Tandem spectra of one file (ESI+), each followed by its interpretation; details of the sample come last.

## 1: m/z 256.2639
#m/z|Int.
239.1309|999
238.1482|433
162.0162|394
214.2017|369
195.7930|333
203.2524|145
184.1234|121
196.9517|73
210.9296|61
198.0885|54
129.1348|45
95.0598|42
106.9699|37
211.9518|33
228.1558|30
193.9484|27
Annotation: Best ion formula, uncertain: C16H34NO+. This scan alone may not settle the call. Much of the strong signal is not assigned to this ion. Elutes at 9.2 min.

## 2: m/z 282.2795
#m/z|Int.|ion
282.2797|999|precursor
247.2426|234|C18H31+ loss of H2O + NH3
265.2533|221|C18H33O+ loss of NH3
97.1013|99|C7H13+
114.0915|79|C6H12NO+
111.1170|73|C8H15+
135.1170|71|C10H15+
128.1072|66|C7H14NO+
95.0856|58|C7H11+
149.1327|55|C11H17+
109.1013|51|C8H13+
121.1014|46|C9H13+
142.1230|46|C8H16NO+
100.0758|42|C5H10NO+
163.1487|39|
156.1387|37|C9H18NO+
139.1122|33|C9H15O+
170.1543|33|C10H20NO+
123.1170|33|C9H15+
111.0805|32|C7H11O+
125.0964|30|C8H13O+
125.1327|29|C9H17+
184.1699|29|C11H22NO+ loss of C7H14
97.0649|26|C6H9O+
191.1799|26|
177.1642|25|
198.1855|23|C12H24NO+ loss of C6H12
137.1328|23|C10H17+
Annotation: Tentatively the lipid FA 18:1 amide (C18H35NO, [M+H]+). Elutes at 9.1 min.

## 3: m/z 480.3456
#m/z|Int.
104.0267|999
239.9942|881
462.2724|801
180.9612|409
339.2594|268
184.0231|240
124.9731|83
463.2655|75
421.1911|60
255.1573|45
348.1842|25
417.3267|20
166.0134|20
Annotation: Best ion formula, uncertain: C24H51NO6P+. Elutes at 8.3 min.

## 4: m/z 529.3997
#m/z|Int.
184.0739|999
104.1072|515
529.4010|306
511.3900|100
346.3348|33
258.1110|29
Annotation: Formula candidates: C32H53N2O4+ (score 0.82, explains 85%). Top candidate: [M+H]+ of C32H52N2O4. Assuming C32H53N2O4+: fragments: 511.3900 C32H51N2O3+, 104.1072 C5H14NO+. Elutes at 8.3 min.

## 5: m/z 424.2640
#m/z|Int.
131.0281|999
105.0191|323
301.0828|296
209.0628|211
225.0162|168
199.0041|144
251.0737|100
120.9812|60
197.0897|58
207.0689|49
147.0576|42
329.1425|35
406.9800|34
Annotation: Ion formula C30H34NO+; adduct and structure open. This scan alone may not settle the call. Much of the strong signal is not assigned to this ion. Elutes at 9.5 min.

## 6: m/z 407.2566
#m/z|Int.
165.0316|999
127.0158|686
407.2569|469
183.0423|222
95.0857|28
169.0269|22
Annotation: Formula candidates: C20H40O6P+ (score 0.46, explains 100%). Elutes at 8.7 min.

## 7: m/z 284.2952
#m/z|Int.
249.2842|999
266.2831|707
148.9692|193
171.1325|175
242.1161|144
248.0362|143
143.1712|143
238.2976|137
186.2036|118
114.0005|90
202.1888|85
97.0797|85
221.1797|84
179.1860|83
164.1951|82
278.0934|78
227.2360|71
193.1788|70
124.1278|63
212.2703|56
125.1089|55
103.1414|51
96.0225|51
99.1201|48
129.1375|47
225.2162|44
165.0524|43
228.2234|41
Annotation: Best ion formula, uncertain: C18H38NO+. Much of the strong signal is not assigned to this ion. Elutes at 9.2 min.

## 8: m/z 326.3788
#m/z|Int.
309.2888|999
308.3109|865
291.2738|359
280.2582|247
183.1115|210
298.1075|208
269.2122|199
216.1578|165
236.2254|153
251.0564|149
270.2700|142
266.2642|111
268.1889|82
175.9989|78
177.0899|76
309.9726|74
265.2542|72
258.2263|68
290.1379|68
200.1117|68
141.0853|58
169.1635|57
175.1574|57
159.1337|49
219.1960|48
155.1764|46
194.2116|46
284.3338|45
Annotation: Best ion formula, uncertain: C22H48N+. This scan alone may not settle the call. Much of the strong signal is not assigned to this ion. Elutes at 8.7 min.

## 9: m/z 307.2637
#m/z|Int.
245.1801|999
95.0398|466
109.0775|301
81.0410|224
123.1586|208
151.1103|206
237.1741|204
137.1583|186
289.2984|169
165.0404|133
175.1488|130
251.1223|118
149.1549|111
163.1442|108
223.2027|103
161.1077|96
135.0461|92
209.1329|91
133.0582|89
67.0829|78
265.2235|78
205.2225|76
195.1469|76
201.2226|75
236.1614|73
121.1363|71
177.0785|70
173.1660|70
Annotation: Ion formula C20H35O2+; adduct and structure open. This scan alone may not settle the call. Much of the strong signal is not assigned to this ion. Elutes at 9.4 min.

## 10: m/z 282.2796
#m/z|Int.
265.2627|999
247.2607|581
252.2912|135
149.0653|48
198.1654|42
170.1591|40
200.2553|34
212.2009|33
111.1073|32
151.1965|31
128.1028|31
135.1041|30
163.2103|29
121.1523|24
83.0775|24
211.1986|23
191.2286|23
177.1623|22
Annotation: Ion formula C18H36NO+; adduct and structure open. This scan alone may not settle the call. Much of the strong signal is not assigned to this ion. Elutes at 8.6 min.

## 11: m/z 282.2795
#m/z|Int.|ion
282.2793|999|precursor
247.2426|227|C18H31+ loss of H2O + NH3
265.2531|219|C18H33O+ loss of NH3
97.1013|88|C7H13+
114.0915|74|C6H12NO+
135.1171|72|C10H15+
111.1170|65|C8H15+
128.1072|61|C7H14NO+
95.0856|58|C7H11+
109.1013|57|C8H13+
149.1329|55|C11H17+
142.1228|43|C8H16NO+
100.0759|43|C5H10NO+
163.1487|41|
121.1014|40|C9H13+
125.0963|38|C8H13O+
139.1120|36|C9H15O+
156.1385|35|C9H18NO+
123.1170|34|C9H15+
170.1542|34|C10H20NO+
111.0805|33|C7H11O+
177.1641|32|
184.1703|30|C11H22NO+ loss of C7H14
212.2011|25|C13H26NO+ loss of C5H10
198.1857|24|C12H24NO+ loss of C6H12
153.1276|23|C10H17O+
97.0649|23|C6H9O+
137.1329|22|C10H17+
Annotation: Tentatively the lipid FA 18:1 amide (C18H35NO, [M+H]+). Elutes at 8.9 min.

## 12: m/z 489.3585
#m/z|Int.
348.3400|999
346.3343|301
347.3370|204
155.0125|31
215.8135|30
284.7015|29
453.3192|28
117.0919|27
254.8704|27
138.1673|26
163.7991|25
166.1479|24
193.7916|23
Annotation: Ion formula C30H49O5+; adduct and structure open. This scan alone may not settle the call. Elutes at 8.3 min.
Candidates for C30H48O5 [M+H]+, with the chance of each: bayogenin, CC1(C)CCC2(C(=O)O)CCC3(C)C(=CCC4C5(C)CC(O)C(O)C(C)(CO)C5CCC43C)C2C1: 11%; other: 89%

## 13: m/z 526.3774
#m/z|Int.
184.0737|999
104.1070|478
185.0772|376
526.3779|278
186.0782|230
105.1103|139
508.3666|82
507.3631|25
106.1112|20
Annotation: Best ion formula, uncertain: C26H55NO7P+. The selected precursor is its M+2 isotope peak. Elutes at 9.3 min.

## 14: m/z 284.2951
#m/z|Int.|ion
284.2955|999|precursor
95.0856|9|C7H11+
267.2608|7|
Annotation: Ion formula C18H38NO+; adduct and structure open. This scan alone may not settle the call. Elutes at 9.6 min.

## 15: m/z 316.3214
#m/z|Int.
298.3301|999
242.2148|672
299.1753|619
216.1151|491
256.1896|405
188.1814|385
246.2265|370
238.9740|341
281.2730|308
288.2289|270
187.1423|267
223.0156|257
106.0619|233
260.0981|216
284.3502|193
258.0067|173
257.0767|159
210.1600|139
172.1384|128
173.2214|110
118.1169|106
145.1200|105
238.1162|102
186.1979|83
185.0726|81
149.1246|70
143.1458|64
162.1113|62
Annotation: Best ion formula, uncertain: C19H42NO2+. Much of the strong signal is not assigned to this ion. Elutes at 9.0 min.

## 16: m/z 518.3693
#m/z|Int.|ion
399.2748|999|C22H39O6+
371.2424|327|C20H35O6+
385.2595|129|C21H37O6+
459.2848|108|
104.1072|75|
113.0964|67|C7H13O+
287.1861|52|C15H27O5+
315.2155|46|
156.1711|33|
418.3015|32|
434.1897|32|
267.3337|31|
288.3138|31|
297.1880|30|
165.9838|30|
160.8956|29|
151.1157|29|
273.1395|29|
317.8018|29|
278.7735|28|
Annotation: Ion C27H52NO8+, likely [M+NH4]+ of C27H48O8; structure open. Elutes at 9.3 min.
Candidates for C27H48O8 [M+NH4]+, with the chance of each: CCCCCCC(=O)OCC(COC(=O)CCCC)(COC(=O)CCCC)COC(=O)CCCC (in silico): 18%; CCCCCC(=O)OCC(COC(=O)CCCC)(COC(=O)CCCC)COC(=O)CCCCC: 7%; other: 75%

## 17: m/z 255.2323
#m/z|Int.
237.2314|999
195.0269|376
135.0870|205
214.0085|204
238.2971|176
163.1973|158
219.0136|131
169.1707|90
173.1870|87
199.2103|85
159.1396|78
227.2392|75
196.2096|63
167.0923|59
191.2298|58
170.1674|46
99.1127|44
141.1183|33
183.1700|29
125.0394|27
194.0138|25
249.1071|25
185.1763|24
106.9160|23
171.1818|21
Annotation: Ion formula C16H31O2+; adduct and structure open. This scan alone may not settle the call. Much of the strong signal is not assigned to this ion. Elutes at 8.6 min.

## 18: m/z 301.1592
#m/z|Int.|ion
301.1595|999|precursor
223.1123|241|C16H15O+ loss of C6H6
224.1157|152|
105.0700|106|C8H9+
106.0733|19|
195.0807|6|
Annotation: Ion C22H21O+, likely [M+H]+ of C22H20O; structure open. This scan alone may not settle the call. Elutes at 8.6 min.

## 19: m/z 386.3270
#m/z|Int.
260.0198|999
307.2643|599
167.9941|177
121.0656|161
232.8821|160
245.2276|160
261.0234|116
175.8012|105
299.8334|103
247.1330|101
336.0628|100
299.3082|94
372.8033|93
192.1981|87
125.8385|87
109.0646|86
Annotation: Best ion formula, uncertain: C22H44NO4+. Elutes at 9.4 min.

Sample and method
Sample origin: Homo sapiens
Acquired on: LTQ Orbitrap Velos
Sample: material: cells; strain: HEK293T-ACE2; treatment: mock infection
Dataset: A global lipid map reveals host dependency factors conserved across SARS-CoV-2 variants
